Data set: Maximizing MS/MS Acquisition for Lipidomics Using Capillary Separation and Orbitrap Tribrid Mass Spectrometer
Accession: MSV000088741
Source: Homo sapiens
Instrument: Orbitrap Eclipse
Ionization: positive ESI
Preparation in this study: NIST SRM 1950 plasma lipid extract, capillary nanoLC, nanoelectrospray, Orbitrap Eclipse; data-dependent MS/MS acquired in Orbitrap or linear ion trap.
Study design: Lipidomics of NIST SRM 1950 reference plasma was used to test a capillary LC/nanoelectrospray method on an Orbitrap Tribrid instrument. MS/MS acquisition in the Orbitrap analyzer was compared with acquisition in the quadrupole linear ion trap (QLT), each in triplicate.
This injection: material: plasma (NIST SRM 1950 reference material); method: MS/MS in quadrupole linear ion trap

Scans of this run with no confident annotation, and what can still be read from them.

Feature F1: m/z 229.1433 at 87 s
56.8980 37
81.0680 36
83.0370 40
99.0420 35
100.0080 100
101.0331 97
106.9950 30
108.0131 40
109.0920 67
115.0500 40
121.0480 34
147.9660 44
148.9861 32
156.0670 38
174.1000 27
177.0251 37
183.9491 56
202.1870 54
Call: Best ion formula, uncertain: C12H21O4+. The call may need more than this one scan. Much of the strong signal is not assigned to this ion.

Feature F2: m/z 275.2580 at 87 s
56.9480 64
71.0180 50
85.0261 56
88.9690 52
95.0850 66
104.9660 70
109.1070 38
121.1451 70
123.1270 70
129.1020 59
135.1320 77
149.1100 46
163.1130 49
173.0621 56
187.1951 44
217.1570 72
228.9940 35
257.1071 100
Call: No confident formula. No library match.

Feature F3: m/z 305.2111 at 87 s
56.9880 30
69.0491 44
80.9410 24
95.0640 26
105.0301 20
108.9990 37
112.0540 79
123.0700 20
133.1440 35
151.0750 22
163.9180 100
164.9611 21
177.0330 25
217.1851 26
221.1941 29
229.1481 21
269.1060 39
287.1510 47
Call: Best ion formula, uncertain: C19H29O3+. Much of the strong signal is not assigned to this ion.

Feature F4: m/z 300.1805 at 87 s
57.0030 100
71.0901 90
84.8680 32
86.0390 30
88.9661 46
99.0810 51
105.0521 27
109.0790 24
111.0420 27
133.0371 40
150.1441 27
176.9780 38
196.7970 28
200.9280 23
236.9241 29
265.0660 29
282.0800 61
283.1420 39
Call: Best ion formula, uncertain: C15H26NO5+. Much of the strong signal is not assigned to this ion.

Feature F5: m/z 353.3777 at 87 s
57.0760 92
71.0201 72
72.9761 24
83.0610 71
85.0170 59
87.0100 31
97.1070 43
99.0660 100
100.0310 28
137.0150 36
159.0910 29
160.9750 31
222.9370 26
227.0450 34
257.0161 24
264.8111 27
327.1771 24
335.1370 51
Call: No confident formula. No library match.

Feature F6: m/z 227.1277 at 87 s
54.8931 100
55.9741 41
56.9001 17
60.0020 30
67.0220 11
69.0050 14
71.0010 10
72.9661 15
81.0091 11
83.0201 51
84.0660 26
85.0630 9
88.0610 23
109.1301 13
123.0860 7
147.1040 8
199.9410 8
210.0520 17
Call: Best ion formula, uncertain: C12H19O4+. A better scan would help confirm this. Much of the strong signal is not assigned to this ion.

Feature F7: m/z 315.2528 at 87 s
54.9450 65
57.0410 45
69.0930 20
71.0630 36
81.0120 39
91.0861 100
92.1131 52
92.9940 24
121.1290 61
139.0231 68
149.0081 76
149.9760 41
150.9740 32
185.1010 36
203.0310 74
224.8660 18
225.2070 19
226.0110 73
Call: Best ion formula, uncertain: C18H35O4+. A better scan would help confirm this. Much of the strong signal is not assigned to this ion.

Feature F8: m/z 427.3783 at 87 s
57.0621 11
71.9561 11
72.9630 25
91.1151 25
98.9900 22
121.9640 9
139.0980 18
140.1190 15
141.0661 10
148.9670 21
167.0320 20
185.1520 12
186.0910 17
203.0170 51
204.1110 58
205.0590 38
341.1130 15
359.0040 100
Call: Composition C26H51O4+; not identified further. A better scan would help confirm this. Much of the strong signal is not assigned to this ion.

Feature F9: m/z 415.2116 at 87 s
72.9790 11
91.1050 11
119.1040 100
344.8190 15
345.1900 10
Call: Best ion formula, uncertain: C24H31O6+. A better scan would help confirm this. Much of the strong signal is not assigned to this ion.

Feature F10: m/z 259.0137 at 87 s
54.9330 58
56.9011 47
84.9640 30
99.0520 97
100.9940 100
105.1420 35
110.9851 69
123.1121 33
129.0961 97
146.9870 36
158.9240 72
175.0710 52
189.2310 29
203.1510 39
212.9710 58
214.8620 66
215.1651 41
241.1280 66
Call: Precursor loses C2H6O to 212.9710. No confident formula. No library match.

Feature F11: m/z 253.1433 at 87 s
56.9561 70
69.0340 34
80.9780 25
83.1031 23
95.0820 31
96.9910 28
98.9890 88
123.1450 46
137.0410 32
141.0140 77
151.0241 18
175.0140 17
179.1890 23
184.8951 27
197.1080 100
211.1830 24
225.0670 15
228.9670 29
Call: No confident formula. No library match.

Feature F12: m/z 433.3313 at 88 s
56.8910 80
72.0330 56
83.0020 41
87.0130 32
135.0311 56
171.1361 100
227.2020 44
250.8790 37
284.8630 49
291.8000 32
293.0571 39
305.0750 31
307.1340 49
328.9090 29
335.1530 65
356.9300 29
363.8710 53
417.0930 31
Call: Best ion formula, uncertain: C27H45O4+. Much of the strong signal is not assigned to this ion.

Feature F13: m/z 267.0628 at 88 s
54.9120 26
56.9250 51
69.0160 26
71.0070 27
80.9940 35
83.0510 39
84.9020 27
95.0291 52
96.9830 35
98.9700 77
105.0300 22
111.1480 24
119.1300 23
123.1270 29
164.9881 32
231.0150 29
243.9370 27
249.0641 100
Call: No confident formula. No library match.

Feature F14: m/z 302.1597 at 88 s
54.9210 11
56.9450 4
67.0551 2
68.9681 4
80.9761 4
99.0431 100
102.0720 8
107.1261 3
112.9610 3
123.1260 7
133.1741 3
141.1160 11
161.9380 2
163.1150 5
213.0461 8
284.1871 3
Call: Best ion formula, uncertain: C14H24NO6+. (p = 0.57).
Fragment ions: 99.0431: C5H7O2+

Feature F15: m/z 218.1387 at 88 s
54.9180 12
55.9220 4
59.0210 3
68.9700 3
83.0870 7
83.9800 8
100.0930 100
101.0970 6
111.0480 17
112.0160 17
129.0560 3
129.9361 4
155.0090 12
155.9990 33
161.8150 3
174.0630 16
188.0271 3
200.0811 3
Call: Best ion formula, uncertain: C10H20NO4+. Much of the strong signal is not assigned to this ion.

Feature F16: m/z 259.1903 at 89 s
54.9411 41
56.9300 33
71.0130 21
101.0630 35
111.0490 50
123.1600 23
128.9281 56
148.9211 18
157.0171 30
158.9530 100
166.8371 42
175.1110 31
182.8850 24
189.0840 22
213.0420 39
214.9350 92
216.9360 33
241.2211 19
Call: Best ion formula, uncertain: C14H27O4+. Much of the strong signal is not assigned to this ion.

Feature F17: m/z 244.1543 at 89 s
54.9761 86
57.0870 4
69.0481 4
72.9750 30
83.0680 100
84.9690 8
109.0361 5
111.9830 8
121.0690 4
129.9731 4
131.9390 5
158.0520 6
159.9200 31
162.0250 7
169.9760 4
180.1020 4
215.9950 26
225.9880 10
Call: Composition C12H22NO4+; not identified further. A better scan would help confirm this. Much of the strong signal is not assigned to this ion.

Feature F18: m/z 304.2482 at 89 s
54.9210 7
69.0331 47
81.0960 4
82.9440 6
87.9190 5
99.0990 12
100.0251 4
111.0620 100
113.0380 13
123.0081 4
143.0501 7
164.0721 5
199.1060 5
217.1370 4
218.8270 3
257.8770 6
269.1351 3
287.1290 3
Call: No confident formula. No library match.

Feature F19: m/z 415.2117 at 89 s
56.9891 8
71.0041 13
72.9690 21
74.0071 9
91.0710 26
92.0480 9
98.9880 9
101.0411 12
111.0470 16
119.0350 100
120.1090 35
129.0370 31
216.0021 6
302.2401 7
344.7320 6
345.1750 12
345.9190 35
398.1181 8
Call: Best ion formula, uncertain: C24H31O6+. A better scan would help confirm this. Much of the strong signal is not assigned to this ion.

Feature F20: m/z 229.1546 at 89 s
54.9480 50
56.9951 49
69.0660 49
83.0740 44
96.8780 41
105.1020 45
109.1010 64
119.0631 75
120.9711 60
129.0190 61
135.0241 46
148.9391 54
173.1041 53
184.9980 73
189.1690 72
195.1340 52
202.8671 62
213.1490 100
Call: Best ion formula, uncertain: C11H21N2O3+. A better scan would help confirm this. Much of the strong signal is not assigned to this ion.

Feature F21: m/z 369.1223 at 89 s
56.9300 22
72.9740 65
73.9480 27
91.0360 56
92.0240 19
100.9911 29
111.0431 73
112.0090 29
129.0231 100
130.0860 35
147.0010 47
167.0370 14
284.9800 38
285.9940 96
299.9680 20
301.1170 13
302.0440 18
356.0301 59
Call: No confident formula. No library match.

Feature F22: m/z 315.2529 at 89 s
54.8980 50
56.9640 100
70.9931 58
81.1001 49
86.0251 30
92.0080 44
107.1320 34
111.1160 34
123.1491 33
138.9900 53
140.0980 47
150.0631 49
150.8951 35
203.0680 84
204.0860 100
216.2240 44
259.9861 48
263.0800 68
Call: Best ion formula, uncertain: C18H35O4+. Much of the strong signal is not assigned to this ion.

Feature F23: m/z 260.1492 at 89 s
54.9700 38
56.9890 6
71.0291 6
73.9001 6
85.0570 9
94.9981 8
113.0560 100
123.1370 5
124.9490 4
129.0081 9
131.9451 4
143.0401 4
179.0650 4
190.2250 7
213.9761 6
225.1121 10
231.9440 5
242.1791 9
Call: Best ion formula, uncertain: C12H22NO5+. Much of the strong signal is not assigned to this ion.

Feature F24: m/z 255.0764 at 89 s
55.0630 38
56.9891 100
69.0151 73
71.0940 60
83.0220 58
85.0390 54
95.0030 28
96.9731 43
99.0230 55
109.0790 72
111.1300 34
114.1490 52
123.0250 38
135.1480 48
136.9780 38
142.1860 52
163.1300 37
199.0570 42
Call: No confident formula. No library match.

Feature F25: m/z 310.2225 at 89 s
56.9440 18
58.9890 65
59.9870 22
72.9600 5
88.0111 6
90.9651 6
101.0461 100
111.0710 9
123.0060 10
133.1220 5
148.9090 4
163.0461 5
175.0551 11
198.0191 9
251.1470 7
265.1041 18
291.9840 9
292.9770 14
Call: Best ion formula, uncertain: C14H32NO6+. Much of the strong signal is not assigned to this ion.
